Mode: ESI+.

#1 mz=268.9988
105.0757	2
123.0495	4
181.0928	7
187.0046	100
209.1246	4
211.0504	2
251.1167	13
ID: Ion formula probably C10H7Cl2N4O+. A better scan would help confirm this. tR 2.7 min.

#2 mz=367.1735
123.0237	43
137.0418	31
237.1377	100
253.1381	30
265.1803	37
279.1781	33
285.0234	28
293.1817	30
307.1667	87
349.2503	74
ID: Ion formula probably C17H28NaO7+. A better scan would help confirm this. tR 2.7 min.

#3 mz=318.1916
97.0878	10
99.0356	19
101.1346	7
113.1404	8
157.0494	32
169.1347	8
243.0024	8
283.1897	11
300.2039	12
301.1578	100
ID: Ion formula C15H28NO6+; adduct and structure open. A better scan would help confirm this. tR 2.7 min.

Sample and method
Instrument: LTQ Velos ETD
Study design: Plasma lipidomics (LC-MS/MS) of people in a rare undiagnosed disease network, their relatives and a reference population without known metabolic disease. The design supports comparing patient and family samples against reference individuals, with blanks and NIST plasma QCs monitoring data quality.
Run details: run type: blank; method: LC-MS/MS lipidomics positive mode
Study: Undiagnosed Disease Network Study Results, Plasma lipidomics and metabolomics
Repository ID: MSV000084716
